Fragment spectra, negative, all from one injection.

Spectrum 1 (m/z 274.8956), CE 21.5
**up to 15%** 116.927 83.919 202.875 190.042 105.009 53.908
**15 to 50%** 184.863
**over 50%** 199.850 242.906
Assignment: Reads as inorganic or metal-containing ion. Estimated probability 0.80. Elutes at 39.0 min.

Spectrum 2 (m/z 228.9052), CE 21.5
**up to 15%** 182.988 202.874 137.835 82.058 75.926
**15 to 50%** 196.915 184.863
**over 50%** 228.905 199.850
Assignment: Reads as inorganic or metal-containing ion. Estimated probability 0.80. The spectrum may be mixed. Elutes at 39.0 min.

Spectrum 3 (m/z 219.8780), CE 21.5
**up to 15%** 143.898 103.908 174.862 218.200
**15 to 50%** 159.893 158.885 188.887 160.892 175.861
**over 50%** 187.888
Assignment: Reads as inorganic or metal-containing ion. Estimated probability 0.80. Elutes at 39.0 min.

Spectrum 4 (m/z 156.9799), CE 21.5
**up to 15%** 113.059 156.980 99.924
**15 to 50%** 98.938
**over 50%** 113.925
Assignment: Reads as inorganic or metal-containing ion. Estimated probability 0.80. Elutes at 39.0 min.

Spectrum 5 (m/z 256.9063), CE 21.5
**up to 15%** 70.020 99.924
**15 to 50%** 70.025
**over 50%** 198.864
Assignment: Reads as inorganic or metal-containing ion. Estimated probability 0.80. Elutes at 39.0 min.

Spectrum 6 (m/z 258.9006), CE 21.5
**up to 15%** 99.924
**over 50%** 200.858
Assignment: Reads as inorganic or metal-containing ion. A better scan would help confirm this. Estimated probability 0.78. Elutes at 39.0 min.

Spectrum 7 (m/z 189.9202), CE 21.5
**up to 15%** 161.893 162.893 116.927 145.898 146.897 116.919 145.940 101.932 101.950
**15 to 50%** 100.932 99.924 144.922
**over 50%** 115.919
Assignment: Reads as inorganic or metal-containing ion. Estimated probability 0.80. Elutes at 38.9 min.

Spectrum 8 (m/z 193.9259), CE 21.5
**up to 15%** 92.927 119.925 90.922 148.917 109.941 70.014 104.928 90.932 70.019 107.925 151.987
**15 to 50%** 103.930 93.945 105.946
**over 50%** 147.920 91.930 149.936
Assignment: Reads as inorganic or metal-containing ion. Estimated probability 0.80. Elutes at 39.0 min.

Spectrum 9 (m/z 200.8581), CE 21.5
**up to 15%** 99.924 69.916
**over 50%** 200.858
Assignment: Reads as inorganic or metal-containing ion. A better scan would help confirm this. Estimated probability 0.78. Elutes at 39.0 min.

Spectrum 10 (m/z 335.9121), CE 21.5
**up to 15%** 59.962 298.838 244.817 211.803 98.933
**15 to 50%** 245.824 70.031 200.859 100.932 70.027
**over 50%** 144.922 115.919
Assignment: Reads as inorganic or metal-containing ion. Estimated probability 0.80. Elutes at 39.0 min.

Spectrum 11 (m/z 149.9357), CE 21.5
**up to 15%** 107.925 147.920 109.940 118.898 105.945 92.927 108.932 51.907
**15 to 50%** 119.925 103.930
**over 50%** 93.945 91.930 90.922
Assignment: Reads as inorganic or metal-containing ion. Estimated probability 0.80. Elutes at 38.9 min.

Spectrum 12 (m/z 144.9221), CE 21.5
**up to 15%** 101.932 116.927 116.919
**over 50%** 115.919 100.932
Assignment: Reads as inorganic or metal-containing ion. Estimated probability 0.80. Elutes at 39.0 min.

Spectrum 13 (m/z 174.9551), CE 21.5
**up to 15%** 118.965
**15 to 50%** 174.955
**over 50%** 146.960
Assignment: Reads as inorganic or metal-containing ion. Estimated probability 0.80. Elutes at 38.9 min.

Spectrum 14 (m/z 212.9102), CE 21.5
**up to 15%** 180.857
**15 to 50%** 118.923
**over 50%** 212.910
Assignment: Reads as inorganic or metal-containing ion. Estimated probability 0.80. Elutes at 39.0 min.

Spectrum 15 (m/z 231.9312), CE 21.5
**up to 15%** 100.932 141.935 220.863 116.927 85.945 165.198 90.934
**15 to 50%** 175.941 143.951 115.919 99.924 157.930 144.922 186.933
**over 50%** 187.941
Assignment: Reads as inorganic or metal-containing ion. Estimated probability 0.80. Elutes at 39.0 min.

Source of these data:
Source: Solanum lycopersicum
Acquired on: Thermo Q Exactive Plus Orbitrap
Study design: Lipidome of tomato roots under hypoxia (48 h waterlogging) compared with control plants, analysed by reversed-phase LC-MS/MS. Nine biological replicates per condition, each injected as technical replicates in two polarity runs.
Treatment: hypoxia (48 h waterlogging)
Extract: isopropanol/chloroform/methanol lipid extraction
Strain: Moneymaker
Method: C30 reversed phase, negative mode
Material: roots
Project: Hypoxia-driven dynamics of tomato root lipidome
